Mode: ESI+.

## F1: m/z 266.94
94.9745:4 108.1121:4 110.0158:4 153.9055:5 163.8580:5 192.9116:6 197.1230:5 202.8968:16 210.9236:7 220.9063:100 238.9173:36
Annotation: Reads as inorganic or metal-containing ion. Confidence 0.80. Observed at 73.2 min.

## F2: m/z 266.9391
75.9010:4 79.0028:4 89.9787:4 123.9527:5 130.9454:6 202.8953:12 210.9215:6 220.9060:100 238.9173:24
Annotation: Reads as inorganic or metal-containing ion. Confidence 0.80. Observed at 72.0 min.

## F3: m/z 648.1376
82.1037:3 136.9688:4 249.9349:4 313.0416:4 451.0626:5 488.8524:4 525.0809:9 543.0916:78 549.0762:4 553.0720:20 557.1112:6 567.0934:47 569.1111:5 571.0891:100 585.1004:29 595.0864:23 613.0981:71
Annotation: No annotation. Observed at 72.9 min.

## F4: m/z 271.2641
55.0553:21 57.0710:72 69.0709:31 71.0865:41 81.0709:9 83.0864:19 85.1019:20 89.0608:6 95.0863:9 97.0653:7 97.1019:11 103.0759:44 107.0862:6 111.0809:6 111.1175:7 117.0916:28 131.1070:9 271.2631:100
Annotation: Fragments with one fitting formula: 71.0865 C5H11+, 69.0709 C5H9+, 57.0710 C4H9+. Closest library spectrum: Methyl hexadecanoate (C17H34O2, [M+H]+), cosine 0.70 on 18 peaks; too weak to name it. Observed at 72.1 min.

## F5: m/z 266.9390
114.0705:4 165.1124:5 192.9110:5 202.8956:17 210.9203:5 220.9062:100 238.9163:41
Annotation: Reads as inorganic or metal-containing ion. Confidence 0.80. Observed at 71.5 min.

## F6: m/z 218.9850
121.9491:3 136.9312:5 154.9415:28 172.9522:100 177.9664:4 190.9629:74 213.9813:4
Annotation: Reads as inorganic or metal-containing ion. Confidence 0.80. Observed at 71.5 min.

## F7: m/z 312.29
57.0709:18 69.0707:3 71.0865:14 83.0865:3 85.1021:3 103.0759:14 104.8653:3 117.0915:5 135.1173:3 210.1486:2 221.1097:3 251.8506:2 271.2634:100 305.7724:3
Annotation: Fragments with one fitting formula: 71.0865 C5H11+, 57.0709 C4H9+. Observed at 71.4 min.

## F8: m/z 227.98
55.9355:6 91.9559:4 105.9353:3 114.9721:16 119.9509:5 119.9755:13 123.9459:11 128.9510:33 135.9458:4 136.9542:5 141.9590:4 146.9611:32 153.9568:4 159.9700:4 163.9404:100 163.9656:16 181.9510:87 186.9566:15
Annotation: Reads as inorganic or metal-containing ion. Confidence 0.80. Observed at 71.3 min.

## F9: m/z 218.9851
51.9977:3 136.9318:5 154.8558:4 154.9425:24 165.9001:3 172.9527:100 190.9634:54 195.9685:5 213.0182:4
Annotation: Reads as inorganic or metal-containing ion. Confidence 0.80. Observed at 71.1 min.

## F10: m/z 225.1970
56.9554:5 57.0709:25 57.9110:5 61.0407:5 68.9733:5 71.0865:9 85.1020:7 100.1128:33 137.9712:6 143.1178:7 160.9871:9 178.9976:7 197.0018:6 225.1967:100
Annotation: Fragments with one fitting formula: 100.1128 C6H14N+, 71.0865 C5H11+, 57.0709 C4H9+. Observed at 72.2 min.

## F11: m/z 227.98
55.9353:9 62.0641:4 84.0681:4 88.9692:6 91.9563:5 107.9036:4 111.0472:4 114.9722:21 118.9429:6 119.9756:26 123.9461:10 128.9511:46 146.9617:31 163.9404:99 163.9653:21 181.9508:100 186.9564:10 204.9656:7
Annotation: Reads as inorganic or metal-containing ion. Confidence 0.80. Observed at 72.8 min.

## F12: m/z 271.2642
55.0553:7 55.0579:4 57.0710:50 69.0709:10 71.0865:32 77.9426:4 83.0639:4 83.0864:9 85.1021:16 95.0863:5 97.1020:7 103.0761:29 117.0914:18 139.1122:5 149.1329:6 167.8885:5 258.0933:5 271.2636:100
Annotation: Fragments with one fitting formula: 85.1021 C6H13+, 71.0865 C5H11+, 57.0710 C4H9+. Observed at 73.3 min.

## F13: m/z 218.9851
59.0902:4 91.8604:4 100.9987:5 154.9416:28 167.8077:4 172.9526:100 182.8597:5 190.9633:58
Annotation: Reads as inorganic or metal-containing ion. Confidence 0.80. Observed at 72.1 min.

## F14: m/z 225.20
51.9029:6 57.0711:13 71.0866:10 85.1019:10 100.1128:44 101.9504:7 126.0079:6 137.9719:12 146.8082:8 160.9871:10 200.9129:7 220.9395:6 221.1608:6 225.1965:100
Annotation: Fragments with one fitting formula: 57.0711 C4H9+. Observed at 73.2 min.

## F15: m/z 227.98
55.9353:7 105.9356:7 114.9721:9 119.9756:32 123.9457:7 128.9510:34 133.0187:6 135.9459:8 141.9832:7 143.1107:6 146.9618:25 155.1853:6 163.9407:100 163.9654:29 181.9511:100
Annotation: Reads as inorganic or metal-containing ion. Confidence 0.80. Observed at 73.5 min.

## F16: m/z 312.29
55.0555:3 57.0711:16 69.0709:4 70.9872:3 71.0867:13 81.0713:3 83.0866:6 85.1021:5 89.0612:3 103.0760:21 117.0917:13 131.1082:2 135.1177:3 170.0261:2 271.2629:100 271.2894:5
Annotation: Fragments with one fitting formula: 83.0866 C6H11+, 71.0867 C5H11+, 57.0711 C4H9+. Observed at 73.4 min.

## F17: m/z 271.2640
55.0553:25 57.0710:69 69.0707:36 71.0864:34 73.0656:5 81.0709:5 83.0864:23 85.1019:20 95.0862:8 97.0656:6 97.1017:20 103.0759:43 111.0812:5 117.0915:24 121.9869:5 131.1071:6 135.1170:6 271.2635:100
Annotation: Fragments with one fitting formula: 71.0864 C5H11+, 69.0707 C5H9+, 57.0710 C4H9+. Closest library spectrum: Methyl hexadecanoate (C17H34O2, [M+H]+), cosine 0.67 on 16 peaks; too weak to name it. Observed at 71.5 min.

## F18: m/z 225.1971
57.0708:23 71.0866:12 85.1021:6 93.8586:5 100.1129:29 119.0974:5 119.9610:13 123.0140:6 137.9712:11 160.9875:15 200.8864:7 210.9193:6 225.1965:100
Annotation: Fragments with one fitting formula: 100.1129 C6H14N+, 71.0866 C5H11+, 57.0708 C4H9+. Observed at 73.2 min.

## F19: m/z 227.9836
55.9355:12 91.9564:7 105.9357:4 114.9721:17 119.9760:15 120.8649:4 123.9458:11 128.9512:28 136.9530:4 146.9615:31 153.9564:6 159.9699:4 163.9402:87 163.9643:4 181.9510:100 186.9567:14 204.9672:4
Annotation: Reads as inorganic or metal-containing ion. Confidence 0.80. Observed at 71.0 min.

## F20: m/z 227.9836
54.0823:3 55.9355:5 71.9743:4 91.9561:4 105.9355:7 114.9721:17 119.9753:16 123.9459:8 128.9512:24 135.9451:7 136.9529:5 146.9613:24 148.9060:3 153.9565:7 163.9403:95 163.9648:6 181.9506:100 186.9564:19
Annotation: Reads as inorganic or metal-containing ion. Confidence 0.80. Observed at 72.0 min.

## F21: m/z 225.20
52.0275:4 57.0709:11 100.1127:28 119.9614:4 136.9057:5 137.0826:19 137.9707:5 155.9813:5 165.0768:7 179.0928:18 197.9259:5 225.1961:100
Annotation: Not annotated. Observed at 73.6 min.

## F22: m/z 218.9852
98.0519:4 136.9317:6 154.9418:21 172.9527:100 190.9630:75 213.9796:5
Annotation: Reads as inorganic or metal-containing ion. Confidence 0.80. Observed at 73.1 min.

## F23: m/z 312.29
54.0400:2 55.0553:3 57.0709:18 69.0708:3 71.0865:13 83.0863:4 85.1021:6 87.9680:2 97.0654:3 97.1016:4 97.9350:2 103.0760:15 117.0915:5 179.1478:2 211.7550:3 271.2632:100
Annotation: Fragments with one fitting formula: 85.1021 C6H13+, 71.0865 C5H11+, 57.0709 C4H9+. Observed at 72.1 min.

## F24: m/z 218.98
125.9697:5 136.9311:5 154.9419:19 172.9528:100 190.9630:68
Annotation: Reads as inorganic or metal-containing ion. Confidence 0.80. Observed at 71.6 min.

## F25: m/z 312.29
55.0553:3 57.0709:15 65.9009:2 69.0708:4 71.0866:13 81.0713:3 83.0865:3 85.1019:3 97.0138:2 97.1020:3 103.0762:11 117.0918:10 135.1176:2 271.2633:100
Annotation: Fragments with one fitting formula: 71.0866 C5H11+, 57.0709 C4H9+. Observed at 70.7 min.

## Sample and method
Organism or sample type: Streptomyces coelicolor
Acquired on: Diones UltiMate 3000
Preparation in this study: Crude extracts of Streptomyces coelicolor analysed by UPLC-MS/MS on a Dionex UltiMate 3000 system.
Title: Streptomyces data August 2019
